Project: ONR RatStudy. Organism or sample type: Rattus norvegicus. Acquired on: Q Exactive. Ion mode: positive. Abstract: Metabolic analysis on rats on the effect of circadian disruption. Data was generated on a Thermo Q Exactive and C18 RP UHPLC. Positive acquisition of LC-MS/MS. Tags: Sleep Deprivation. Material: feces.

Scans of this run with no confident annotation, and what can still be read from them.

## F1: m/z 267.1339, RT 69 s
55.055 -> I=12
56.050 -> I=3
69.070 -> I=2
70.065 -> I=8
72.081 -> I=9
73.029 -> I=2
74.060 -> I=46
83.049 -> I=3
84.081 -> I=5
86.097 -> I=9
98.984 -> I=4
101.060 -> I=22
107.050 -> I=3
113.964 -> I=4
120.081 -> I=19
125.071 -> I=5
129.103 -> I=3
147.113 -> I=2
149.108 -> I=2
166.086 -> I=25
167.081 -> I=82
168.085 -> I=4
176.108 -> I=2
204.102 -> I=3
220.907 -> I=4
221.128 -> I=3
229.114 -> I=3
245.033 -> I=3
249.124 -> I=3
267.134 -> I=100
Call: Tentatively H-Thr-Phe-OH, CC(O)C(N)C(=O)NC(Cc1ccccc1)C(=O)O or a related isomer (C13H18N2O4, [M+H]+). Likely class: Carboxylic acids and derivatives.
Peak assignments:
55.055 = C4H7+
70.065 = C4H8N+
72.081 = C4H10N+
74.060 = C3H8NO+
84.081 = C5H10N+
86.097 = C5H12N+
101.060 = C5H9O2+
120.081 = C8H10N+
125.071 = C6H9N2O+
166.086 = C9H12NO2+
167.081 = C8H11N2O2+
204.102 = C12H14NO2+ loss of CH5NO2
267.134 = C13H19N2O4+ (precursor)
Ranked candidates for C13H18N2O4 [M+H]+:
H-Thr-Phe-OH, CC(O)C(N)C(=O)NC(Cc1ccccc1)C(=O)O (0.65)
other (0.35)

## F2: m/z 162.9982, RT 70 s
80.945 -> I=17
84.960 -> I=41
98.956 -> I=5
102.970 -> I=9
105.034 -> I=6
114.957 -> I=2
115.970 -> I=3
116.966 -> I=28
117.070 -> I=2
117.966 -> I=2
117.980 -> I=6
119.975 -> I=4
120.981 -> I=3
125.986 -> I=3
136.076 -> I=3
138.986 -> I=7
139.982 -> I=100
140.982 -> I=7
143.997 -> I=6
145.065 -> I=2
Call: Likely inorganic or metal-containing ion.

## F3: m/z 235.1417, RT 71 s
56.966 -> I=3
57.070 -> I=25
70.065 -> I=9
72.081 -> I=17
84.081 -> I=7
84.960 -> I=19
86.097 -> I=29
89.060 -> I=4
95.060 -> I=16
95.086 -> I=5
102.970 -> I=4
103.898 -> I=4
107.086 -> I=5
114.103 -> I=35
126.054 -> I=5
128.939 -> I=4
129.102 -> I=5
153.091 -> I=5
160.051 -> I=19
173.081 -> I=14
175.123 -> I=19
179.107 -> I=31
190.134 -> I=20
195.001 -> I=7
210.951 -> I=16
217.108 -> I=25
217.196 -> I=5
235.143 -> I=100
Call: Tentative composition C11H20N2NaO2+. Another ion of the same compound would help confirm this.
Peak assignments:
57.070 = C4H9+
70.065 = C4H8N+
72.081 = C4H10N+
84.081 = C5H10N+
86.097 = C5H12N+
95.060 = C5H7N2+
95.086 = C7H11+
107.086 = C8H11+
126.054 = C6H8NO2+
129.102 = C6H13N2O+
153.091 = C9H13O2+ loss of C2H7N2Na
175.123 = C11H15N2+ loss of H5NaO2
179.107 = C11H15O2+ loss of H5N2Na
235.143 = C11H20N2NaO2+ (precursor)

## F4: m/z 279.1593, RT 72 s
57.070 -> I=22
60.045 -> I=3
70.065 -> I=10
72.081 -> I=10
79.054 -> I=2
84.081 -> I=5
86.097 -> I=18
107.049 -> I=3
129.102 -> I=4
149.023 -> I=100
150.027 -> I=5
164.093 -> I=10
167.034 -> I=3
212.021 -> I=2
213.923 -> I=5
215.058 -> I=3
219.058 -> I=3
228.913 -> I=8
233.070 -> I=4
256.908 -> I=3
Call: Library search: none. No confident formula. By mass alone: 86.097 C5H12N+, 72.081 C4H10N+, 70.065 C4H8N+, 57.070 C4H9+.

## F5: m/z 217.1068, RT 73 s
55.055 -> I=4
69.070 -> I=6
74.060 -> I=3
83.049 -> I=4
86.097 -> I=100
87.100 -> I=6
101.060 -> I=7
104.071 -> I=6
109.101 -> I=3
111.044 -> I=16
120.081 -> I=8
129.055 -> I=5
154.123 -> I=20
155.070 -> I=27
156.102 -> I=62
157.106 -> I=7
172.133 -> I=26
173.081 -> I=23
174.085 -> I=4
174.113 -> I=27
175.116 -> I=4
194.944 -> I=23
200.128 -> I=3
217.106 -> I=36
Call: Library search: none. No confident formula. By mass alone: 120.081 C8H10N+, 86.097 C5H12N+, 69.070 C5H9+.

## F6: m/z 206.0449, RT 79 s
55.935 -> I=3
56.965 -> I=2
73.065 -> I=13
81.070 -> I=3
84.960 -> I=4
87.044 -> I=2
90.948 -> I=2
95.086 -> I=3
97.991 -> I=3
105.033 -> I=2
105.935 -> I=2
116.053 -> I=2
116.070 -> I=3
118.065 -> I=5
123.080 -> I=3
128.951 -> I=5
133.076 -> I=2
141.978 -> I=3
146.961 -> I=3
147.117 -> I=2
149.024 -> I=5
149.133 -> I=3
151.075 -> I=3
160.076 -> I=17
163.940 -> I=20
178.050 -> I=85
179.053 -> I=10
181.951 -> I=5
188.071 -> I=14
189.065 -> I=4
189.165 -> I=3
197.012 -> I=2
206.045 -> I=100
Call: Tentatively xanthurenic acid, O=C(O)c1cc(O)c2cccc(O)c2n1 (C10H7NO4, [M+H]+). Likely class: Quinolines and derivatives.
Peak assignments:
118.065 = C8H8N+ loss of C2O4
149.024 = C8H5O3+ loss of C2H3NO
178.050 = C9H8NO3+ loss of CO
206.045 = C10H8NO4+ (precursor)
Ranked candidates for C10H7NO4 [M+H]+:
xanthurenic acid, O=C(O)c1cc(O)c2cccc(O)c2n1 (0.66)
other (0.34)

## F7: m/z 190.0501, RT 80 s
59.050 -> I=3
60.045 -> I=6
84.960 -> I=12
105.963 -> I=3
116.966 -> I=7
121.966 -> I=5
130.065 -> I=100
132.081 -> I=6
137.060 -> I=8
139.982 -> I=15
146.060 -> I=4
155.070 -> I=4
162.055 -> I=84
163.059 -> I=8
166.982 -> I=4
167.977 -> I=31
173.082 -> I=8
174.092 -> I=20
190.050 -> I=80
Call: Likely Kynurenic acid, O=C(O)c1cc(=O)c2ccccc2[nH]1 (C10H7NO3, [M+H]+). Likely class: Quinolines and derivatives. A better scan would help confirm this.
Peak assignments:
162.055 = C9H8NO2+ loss of CO
190.050 = C10H8NO3+ (precursor)
Ranked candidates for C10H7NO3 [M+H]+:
Kynurenic acid, O=C(O)c1cc(=O)c2ccccc2[nH]1 (0.78)
other (0.22)

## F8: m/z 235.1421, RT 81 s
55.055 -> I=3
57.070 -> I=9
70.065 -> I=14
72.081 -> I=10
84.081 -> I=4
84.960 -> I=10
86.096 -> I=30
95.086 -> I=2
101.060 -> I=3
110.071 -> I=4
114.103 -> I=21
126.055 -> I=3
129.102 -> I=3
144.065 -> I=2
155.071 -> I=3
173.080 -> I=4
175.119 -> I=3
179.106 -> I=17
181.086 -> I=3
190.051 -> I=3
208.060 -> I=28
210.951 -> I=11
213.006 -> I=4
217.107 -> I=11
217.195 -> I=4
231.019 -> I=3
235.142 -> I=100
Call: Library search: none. No confident formula. By mass alone: 95.086 C7H11+, 86.096 C5H12N+, 84.081 C5H10N+, 72.081 C4H10N+, 70.065 C4H8N+, 57.070 C4H9+, 55.055 C4H7+.

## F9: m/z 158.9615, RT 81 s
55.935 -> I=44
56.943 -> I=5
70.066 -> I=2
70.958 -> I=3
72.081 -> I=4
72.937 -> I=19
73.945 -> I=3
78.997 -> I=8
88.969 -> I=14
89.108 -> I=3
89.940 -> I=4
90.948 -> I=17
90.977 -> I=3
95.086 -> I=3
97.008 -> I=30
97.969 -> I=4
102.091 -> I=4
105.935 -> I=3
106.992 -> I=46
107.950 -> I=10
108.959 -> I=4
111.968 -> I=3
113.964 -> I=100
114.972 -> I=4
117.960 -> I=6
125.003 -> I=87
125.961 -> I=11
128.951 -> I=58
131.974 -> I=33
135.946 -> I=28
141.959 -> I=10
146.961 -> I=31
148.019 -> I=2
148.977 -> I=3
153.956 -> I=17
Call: Likely inorganic or metal-containing ion.

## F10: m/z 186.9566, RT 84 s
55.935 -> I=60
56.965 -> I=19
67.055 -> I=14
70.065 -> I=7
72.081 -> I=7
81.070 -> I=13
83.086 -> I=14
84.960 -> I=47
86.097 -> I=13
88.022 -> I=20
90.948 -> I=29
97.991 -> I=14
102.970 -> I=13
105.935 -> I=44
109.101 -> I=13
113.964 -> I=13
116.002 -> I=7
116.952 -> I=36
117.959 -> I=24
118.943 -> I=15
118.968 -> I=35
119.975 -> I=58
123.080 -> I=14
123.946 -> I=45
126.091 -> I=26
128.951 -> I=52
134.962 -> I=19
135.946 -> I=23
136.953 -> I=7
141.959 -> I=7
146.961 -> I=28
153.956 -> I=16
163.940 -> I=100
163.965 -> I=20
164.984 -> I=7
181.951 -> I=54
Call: Likely inorganic or metal-containing ion.

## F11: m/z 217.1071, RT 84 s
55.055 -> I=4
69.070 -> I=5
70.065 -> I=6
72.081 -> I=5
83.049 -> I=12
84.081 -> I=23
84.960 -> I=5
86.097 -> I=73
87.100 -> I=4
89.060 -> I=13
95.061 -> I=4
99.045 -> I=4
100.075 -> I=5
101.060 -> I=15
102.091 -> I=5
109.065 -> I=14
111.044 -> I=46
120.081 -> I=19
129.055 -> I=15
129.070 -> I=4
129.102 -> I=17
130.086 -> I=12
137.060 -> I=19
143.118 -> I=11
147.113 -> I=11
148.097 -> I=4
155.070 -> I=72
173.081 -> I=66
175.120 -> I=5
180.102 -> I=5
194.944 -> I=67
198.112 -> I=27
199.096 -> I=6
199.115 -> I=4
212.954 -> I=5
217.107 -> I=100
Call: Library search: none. No confident formula. By mass alone: 148.097 C6H14NO3+, 120.081 C8H10N+, 95.061 C5H7N2+, 89.060 C4H9O2+, 86.097 C5H12N+, 84.081 C5H10N+, 72.081 C4H10N+, 70.065 C4H8N+, 69.070 C5H9+, 55.055 C4H7+.

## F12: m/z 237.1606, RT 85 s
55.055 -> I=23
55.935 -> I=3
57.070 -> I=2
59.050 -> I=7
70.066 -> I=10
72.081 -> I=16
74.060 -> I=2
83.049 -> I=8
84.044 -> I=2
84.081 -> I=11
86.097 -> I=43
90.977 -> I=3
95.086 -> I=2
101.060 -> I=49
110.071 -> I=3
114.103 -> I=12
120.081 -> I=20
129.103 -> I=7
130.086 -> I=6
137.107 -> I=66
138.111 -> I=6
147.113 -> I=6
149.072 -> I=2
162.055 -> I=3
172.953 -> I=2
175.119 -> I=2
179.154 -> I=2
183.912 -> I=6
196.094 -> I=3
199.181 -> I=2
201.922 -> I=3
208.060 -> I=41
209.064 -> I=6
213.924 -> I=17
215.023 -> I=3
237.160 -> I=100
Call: Ion formula C13H21N2O2+; adduct and structure open. A better scan would help confirm this.
Peak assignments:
55.055 = C4H7+
59.050 = C3H7O+
70.066 = C4H8N+
72.081 = C4H10N+
83.049 = C5H7O+
84.081 = C5H10N+
86.097 = C5H12N+
101.060 = C5H9O2+
120.081 = C8H10N+
129.103 = C6H13N2O+
130.086 = C6H12NO2+
137.107 = C8H13N2+
147.113 = C6H15N2O2+ loss of C7H6
237.160 = C13H21N2O2+ (precursor)

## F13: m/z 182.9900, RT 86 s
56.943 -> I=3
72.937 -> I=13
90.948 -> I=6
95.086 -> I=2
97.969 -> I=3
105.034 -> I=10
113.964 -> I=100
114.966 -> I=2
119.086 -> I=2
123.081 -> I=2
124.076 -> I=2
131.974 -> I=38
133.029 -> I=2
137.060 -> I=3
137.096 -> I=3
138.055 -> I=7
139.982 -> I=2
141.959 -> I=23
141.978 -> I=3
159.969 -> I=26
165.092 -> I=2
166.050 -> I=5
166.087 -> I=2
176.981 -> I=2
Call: Likely inorganic or metal-containing ion.

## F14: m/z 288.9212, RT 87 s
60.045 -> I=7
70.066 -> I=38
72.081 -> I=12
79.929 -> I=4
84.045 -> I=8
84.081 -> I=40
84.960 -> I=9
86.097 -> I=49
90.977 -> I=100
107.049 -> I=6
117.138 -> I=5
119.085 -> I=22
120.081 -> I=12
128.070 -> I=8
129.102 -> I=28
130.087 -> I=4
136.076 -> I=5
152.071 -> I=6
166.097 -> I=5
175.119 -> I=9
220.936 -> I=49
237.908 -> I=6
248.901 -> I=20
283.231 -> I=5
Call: Likely inorganic or metal-containing ion.

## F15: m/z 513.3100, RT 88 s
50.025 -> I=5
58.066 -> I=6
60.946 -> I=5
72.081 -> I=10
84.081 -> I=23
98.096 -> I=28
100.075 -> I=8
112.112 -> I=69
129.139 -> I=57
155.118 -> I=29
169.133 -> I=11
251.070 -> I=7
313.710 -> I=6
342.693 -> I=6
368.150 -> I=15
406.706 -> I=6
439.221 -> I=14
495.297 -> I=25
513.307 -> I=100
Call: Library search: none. Formula candidates: C33H41N2O3+ (81% of fragment height). Precursor loses H2O to 495.297. By mass alone: 129.139 C7H17N2+, 112.112 C7H14N+, 98.096 C6H12N+, 84.081 C5H10N+, 72.081 C4H10N+, 58.066 C3H8N+.
